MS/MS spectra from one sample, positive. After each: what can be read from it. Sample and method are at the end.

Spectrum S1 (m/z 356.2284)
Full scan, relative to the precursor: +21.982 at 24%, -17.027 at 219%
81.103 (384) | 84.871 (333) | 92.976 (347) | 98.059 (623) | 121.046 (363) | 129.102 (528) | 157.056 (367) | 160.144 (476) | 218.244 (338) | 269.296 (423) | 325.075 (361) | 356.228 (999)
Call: Ion formula C16H30N5O4+; adduct and structure open. This ion alone may not settle the call. tR 8.8 min. CE 35.

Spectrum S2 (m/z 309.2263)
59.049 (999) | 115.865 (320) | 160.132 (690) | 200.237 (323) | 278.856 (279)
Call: Tentative composition C15H33O6+. A better scan would help confirm this. tR 8.8 min. CE 35.

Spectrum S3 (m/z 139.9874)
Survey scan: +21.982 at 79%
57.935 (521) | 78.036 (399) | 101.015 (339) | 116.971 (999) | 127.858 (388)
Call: Likely inorganic or metal-containing ion. tR 8.8 min. CE 35.

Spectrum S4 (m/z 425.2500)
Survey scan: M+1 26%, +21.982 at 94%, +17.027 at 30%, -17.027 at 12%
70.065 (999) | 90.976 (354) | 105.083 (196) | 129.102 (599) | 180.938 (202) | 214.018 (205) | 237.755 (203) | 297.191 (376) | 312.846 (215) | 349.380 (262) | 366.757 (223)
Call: C19H33N6O5+; most likely C19H32N6O5 as [M+H]+. No structure assigned. A better scan would help confirm this. tR 8.8 min. CE 35.
Fragment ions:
  m/z 297.191 C14H25N4O3+ loss of C5H8N2O2
  m/z 129.102 C6H13N2O+
  m/z 70.065 C4H8N+

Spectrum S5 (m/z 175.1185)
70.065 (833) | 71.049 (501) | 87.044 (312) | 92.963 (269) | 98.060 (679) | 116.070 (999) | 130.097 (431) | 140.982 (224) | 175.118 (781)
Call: Tentatively Arginine, NC(N)=NCCCC(N)C(=O)O (C6H14N4O2, [M+H]+). tR 8.8 min. CE 35.
Ranked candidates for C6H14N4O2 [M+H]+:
  Arginine, NC(N)=NCCCC(N)C(=O)O (0.57)
  5-amino-5-(diaminomethylideneamino)pentanoic acid, NC(N)=NC(N)CCCC(=O)O (0.04)
  none of these (0.39)
Fragment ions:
  m/z 175.118 precursor
  m/z 130.097 C5H12N3O+ loss of CH3NO
  m/z 116.070 C5H10NO2+ loss of CH5N3
  m/z 98.060 C5H8NO+ loss of CH7N3O
  m/z 87.044 C4H7O2+ loss of C2H8N4
  m/z 71.049 C4H7O+ loss of C2H8N4O
  m/z 70.065 C4H8N+ loss of C2H7N3O2

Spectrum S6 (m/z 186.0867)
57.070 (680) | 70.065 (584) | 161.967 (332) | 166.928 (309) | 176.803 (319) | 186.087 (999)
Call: C7H12N3O3+; most likely C7H11N3O3 as [M+H]+. No structure assigned. The spectrum may be mixed. tR 8.8 min. CE 35.
Fragment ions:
  m/z 186.087 precursor
  m/z 70.065 C4H8N+ loss of C3H4N2O3
  m/z 57.070 C4H9+ loss of C3H3N3O3

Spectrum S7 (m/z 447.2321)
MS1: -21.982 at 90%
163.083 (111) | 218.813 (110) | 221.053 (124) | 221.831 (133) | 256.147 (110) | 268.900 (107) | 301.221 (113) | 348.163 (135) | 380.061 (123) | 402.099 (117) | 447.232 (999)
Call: Tentative composition C19H32N6NaO5+. This ion alone may not settle the call. tR 8.8 min. CE 35.

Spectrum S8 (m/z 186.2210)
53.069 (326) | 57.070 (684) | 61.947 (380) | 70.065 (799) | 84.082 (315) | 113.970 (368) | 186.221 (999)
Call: Ion formula C12H28N+; adduct and structure open. tR 8.8 min. CE 35.

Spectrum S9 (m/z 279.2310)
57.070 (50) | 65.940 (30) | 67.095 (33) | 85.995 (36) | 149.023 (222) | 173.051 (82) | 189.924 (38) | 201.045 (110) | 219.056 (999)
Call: Tentative composition C18H31O2+. This ion alone may not settle the call. The spectrum may be mixed. tR 8.8 min. CE 35.

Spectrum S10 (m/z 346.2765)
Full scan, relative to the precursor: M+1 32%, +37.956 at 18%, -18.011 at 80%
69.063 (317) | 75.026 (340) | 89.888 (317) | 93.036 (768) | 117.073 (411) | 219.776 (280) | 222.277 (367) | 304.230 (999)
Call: Tentative composition C19H40NO2S+. A better scan would help confirm this. tR 8.8 min. CE 35.
Fragment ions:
  m/z 304.230 C16H34NO2S+ loss of C3H6
  m/z 117.073 C6H13S+
  m/z 93.036 C3H9OS+
  m/z 75.026 C3H7S+

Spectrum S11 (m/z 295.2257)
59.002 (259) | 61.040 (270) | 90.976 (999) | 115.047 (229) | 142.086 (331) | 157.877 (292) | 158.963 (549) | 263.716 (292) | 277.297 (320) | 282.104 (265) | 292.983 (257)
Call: Tentative composition C18H31O3+. A better scan would help confirm this. Much of the strong signal is not assigned to this ion. The spectrum may be mixed. tR 8.8 min. CE 35.

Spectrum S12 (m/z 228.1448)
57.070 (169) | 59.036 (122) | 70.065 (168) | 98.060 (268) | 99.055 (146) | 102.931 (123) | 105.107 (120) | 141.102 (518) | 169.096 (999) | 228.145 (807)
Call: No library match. No formula scored well. The spectrum may be mixed. tR 8.9 min. CE 35.

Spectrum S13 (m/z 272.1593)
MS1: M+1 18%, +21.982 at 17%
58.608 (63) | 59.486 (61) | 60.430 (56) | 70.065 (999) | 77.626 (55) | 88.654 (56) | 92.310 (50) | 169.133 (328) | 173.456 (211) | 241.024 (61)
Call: Tentative composition C12H22N3O4+. tR 8.9 min. CE 35.
Ranked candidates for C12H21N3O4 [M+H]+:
  Pro-Val-Gly, CC(C)C(NC(=O)C1CCCN1)C(=O)NCC(=O)O (0.34)
  Val-Pro-Gly, CC(C)C(N)C(=O)N1CCCC1C(=O)NCC(=O)O (0.13)
  none of these (0.53)
Fragment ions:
  m/z 169.133 C9H17N2O+ loss of C3H5NO3
  m/z 70.065 C4H8N+

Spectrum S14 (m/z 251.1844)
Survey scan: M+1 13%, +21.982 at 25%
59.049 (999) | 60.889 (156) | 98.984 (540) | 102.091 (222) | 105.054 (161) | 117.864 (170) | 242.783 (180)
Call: Tentative composition C12H27O5+. A better scan would help confirm this. Much of the strong signal is not assigned to this ion. tR 8.9 min. CE 35.

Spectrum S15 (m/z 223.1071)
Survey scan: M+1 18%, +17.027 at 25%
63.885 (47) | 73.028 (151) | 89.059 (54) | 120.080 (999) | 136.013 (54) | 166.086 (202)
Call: [M+H]+ of C11H14N2O3; probably Glycyl-phenylalanine, NCC(=O)NC(Cc1ccccc1)C(=O)O or a near isomer. Likely class: Carboxylic acids and derivatives. tR 8.9 min. CE 35.
Ranked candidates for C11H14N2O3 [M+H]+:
  Glycyl-phenylalanine, NCC(=O)NC(Cc1ccccc1)C(=O)O (0.80)
  none of these (0.20)
Fragment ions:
  m/z 166.086 C9H12NO2+ loss of C2H3NO
  m/z 120.080 C8H10N+ loss of C3H5NO3
  m/z 73.028 C3H5O2+ loss of C8H10N2O

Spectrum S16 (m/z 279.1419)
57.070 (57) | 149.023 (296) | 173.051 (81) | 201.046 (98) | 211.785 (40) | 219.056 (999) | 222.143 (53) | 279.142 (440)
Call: Ion formula C11H20N4NaO3+; adduct and structure open. This ion alone may not settle the call. The spectrum may be mixed. tR 8.9 min. CE 35.

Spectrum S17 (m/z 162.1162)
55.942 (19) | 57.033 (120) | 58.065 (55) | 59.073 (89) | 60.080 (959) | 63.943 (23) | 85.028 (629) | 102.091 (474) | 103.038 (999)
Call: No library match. No formula scored well. The spectrum may be mixed. tR 8.9 min. CE 35.

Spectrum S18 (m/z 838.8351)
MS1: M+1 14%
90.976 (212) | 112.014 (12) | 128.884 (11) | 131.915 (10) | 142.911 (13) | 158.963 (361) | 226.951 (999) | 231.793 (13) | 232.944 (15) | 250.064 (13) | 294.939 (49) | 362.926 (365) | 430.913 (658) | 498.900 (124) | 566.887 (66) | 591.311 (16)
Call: Likely salt cluster ion: C12H8O20F6Na11+. A better scan would help confirm this. tR 8.9 min. CE 35.

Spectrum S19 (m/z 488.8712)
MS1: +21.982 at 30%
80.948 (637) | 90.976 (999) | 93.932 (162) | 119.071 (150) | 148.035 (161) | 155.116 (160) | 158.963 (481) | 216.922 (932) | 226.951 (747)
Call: Likely inorganic or metal-containing ion. tR 8.9 min. CE 35.

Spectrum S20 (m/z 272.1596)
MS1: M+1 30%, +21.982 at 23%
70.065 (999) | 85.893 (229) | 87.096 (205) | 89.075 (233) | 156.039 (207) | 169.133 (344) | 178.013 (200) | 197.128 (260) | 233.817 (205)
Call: Tentative composition C12H22N3O4+. tR 8.9 min. CE 35.
Ranked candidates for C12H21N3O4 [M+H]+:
  Pro-Val-Gly, CC(C)C(NC(=O)C1CCCN1)C(=O)NCC(=O)O (0.20)
  Val-Pro-Gly, CC(C)C(N)C(=O)N1CCCC1C(=O)NCC(=O)O (0.14)
  CCCC(NC(=O)C1CCCN1)C(=O)NCC(=O)O (in silico) (0.03)
  none of these (0.63)
Fragment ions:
  m/z 197.128 C10H17N2O2+ loss of C2H5NO2
  m/z 169.133 C9H17N2O+ loss of C3H5NO3
  m/z 156.039 C5H6N3O3+ loss of C7H16O
  m/z 70.065 C4H8N+

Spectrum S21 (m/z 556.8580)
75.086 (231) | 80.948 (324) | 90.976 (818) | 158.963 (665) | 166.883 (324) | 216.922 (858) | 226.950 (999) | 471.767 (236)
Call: Likely inorganic or metal-containing ion. tR 8.9 min. CE 35.

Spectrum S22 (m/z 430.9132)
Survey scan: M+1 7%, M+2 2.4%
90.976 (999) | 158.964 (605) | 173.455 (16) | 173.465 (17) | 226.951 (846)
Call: Likely salt cluster ion: C6H6O12Na7+. tR 8.9 min. CE 35.

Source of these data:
Organism or sample type: Homo sapiens
MS platform: Obitrap ID-X Tribrid
Clinical group: deceased body donor
Method: HILIC, positive ESI, metabolomics
Decomposition stage: Fresh
Material: tibial bone
Time: 2-10 days (fresh, pre-placement)
Dataset: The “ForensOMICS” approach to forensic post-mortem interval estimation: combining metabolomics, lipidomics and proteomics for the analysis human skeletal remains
